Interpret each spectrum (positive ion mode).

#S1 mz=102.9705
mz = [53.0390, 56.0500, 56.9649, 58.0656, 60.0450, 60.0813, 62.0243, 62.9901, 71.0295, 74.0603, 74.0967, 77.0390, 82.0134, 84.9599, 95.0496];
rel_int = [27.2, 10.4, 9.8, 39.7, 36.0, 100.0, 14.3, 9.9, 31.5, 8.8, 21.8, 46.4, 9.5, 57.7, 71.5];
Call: Losses from the precursor: H2O to 84.9599. Formula: undetermined. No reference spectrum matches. The spectrum may be mixed. RT = 124 s CE 40.

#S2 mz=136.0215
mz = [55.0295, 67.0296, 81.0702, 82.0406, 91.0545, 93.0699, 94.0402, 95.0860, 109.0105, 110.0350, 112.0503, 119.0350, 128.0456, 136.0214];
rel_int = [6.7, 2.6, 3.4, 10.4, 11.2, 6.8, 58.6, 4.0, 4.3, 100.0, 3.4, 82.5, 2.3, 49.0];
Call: Best ion formula, uncertain: C7H6NS+. This spectrum alone may not be enough to confirm it. Much of the strong signal is not assigned to this ion. The spectrum may be mixed. RT = 132 s CE 40.

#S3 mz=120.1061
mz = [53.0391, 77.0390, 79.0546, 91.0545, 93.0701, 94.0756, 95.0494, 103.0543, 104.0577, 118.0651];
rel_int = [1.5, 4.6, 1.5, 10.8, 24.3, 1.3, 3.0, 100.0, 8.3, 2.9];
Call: Formula: undetermined. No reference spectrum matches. The spectrum may be mixed. RT = 103 s CE 40.

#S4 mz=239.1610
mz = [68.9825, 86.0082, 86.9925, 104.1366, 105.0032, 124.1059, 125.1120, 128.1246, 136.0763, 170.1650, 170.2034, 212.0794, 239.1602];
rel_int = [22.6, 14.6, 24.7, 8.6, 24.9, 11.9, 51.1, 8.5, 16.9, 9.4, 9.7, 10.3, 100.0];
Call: Small ions: 170.1650 C9H20N3+. Formula: undetermined. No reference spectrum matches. RT = 100 s CE 40.

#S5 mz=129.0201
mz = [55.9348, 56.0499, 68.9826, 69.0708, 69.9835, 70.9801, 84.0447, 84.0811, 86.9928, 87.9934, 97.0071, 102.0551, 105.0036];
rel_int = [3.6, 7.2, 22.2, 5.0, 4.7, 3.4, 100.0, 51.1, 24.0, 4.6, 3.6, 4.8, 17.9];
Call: Formula: undetermined. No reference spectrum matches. The spectrum may be mixed. RT = 93 s CE 40.

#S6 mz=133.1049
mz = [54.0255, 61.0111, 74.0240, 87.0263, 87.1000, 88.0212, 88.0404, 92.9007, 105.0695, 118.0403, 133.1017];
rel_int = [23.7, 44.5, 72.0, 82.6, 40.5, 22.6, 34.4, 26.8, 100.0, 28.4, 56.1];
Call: Ion formula C6H14NO2+; adduct and structure open. The selected precursor is its M+1 isotope peak. The spectrum may be mixed. RT = 124 s CE 40.

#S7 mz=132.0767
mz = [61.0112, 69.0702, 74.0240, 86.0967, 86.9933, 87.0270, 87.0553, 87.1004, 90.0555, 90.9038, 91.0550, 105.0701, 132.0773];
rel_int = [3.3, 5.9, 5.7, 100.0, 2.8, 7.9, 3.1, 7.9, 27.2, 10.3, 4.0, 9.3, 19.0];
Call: Ion formula C4H10N3O2+; adduct and structure open. Much of the strong signal is not assigned to this ion. The spectrum may be mixed. RT = 121 s CE 40.

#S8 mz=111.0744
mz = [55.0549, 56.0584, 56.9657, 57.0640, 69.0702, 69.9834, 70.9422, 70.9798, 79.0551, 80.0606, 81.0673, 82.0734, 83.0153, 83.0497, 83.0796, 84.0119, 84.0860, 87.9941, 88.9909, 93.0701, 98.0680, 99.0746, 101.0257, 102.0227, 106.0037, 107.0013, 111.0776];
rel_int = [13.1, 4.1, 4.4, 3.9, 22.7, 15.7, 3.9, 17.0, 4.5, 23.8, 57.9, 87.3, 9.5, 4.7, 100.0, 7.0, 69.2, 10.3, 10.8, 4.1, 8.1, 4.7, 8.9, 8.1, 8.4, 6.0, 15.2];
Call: Losses from the precursor: CO to 83.0796. Formula: undetermined. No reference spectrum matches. The spectrum may be mixed. RT = 98 s CE 40.

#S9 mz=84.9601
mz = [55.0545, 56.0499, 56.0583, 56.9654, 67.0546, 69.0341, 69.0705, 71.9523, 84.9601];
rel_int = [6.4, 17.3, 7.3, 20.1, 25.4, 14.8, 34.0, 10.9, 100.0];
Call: Losses from the precursor: CO to 56.9654. Formula: undetermined. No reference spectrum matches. The spectrum may be mixed. RT = 127 s CE 40.

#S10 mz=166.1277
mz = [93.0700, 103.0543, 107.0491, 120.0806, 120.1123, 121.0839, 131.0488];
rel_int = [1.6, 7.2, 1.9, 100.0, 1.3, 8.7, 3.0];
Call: Formula: undetermined. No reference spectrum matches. The spectrum may be mixed. RT = 105 s CE 40.

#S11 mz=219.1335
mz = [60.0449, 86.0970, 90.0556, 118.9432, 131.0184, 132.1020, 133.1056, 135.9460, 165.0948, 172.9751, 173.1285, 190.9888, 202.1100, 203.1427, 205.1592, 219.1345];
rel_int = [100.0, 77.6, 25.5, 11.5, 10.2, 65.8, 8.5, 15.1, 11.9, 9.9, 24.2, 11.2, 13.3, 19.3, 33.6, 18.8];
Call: Tentatively Serylleucine, CC(C)CC(NC(=O)C(N)CO)C(=O)O or a related isomer (C9H18N2O4, [M+H]+). This scan alone may not settle the call. RT = 133 s CE 40.
Fragment ions: 60.0449 C2H6NO+ loss of C7H13NO3; 86.0970 C5H12N+ loss of C4H7NO4; 90.0556 C3H8NO2+ loss of C6H11NO2; 132.1020 C6H14NO2+ loss of C3H5NO2; 173.1285 C8H17N2O2+ loss of CH2O2; 219.1345 precursor
Structure candidates for C9H18N2O4 [M+H]+, most likely first: Serylleucine, CC(C)CC(NC(=O)C(N)CO)C(=O)O, p=0.56; other, p=0.44

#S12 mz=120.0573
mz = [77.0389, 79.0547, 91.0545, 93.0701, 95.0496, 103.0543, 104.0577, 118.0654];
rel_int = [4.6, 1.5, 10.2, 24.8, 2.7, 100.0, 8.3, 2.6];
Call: Small ions: 103.0543 C8H7+, 91.0545 C7H7+. Formula: undetermined. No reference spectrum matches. The spectrum may be mixed. RT = 104 s CE 40.

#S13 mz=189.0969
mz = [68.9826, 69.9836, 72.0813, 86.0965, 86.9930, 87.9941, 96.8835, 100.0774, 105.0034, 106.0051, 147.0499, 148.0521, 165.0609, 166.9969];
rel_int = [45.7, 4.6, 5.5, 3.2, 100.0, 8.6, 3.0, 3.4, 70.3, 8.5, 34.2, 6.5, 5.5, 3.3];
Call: Losses from the precursor: C3H6 to 147.0499. Formula: undetermined. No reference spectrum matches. RT = 110 s CE 40.

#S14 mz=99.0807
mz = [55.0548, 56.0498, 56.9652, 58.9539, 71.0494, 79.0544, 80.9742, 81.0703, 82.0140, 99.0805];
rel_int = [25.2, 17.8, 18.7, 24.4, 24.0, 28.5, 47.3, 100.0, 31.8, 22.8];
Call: Likely formula C6H10O ([M+H]+, ion C6H11O+). The spectrum may be mixed. RT = 119 s CE 40.

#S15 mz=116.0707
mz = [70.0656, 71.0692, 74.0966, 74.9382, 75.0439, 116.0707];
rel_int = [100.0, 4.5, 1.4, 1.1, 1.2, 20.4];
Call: Likely formula C5H9NO2 ([M+H]+, ion C5H10NO2+). RT = 125 s CE 40.
Fragment ions: 70.0656 C4H8N+ loss of CH2O2; 116.0707 precursor
Structure candidates for C5H9NO2 [M+H]+, most likely first: Proline, O=C(O)C1CCCN1, p=0.34; 2-amino-3-methylbut-3-enoic acid, C=C(C)C(N)C(=O)O, p=0.05; other, p=0.61

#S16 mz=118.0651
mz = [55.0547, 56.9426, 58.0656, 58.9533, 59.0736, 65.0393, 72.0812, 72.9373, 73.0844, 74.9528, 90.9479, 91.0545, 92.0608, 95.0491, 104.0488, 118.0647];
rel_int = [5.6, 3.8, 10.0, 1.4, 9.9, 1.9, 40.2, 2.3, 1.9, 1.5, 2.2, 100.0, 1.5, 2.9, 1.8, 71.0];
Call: Ion formula C8H8N+; adduct and structure open. This scan alone may not settle the call. The spectrum may be mixed. RT = 101 s CE 40.
Fragment ions: 91.0545 C7H7+ loss of HCN; 118.0647 precursor

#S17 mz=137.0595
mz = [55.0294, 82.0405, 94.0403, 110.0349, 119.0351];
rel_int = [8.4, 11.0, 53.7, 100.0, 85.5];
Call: Best ion formula, uncertain: C8H9O2+. This scan alone may not settle the call. The spectrum may be mixed. RT = 134 s CE 40.

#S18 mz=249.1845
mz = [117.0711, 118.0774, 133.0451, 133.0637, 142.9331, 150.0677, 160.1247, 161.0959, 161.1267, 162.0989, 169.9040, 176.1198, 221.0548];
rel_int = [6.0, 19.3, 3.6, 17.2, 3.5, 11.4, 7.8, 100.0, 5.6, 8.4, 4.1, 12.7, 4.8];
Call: Likely formula C16H24O2 ([M+H]+, ion C16H25O2+). RT = 93 s CE 40.
Fragment ions: 118.0774 C9H10+•; 150.0677 C9H10O2+•; 161.0959 C11H13O+ loss of C5H12O; 176.1198 C12H16O+•

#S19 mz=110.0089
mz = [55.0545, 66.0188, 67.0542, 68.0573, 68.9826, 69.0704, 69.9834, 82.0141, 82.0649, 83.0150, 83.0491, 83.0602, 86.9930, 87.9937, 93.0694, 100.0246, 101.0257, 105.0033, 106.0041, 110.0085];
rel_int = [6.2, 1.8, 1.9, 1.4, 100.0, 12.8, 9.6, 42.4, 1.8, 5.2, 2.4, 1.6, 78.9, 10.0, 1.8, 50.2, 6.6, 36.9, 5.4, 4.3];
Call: Reads as magnesium adduct ion (MgC3H4NO2+). RT = 127 s CE 40.

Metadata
Organism or sample type: Homo sapiens
MS platform: Thermo Q Exactive HF-X Orbitrap
Material: gastric cancer cells
Strain: SNU-668 Erastin-resistant
Genotype: non-targeting control shRNA
Method: positive ion mode
Sample metadata: sample source: NC6; treatment: Control
Data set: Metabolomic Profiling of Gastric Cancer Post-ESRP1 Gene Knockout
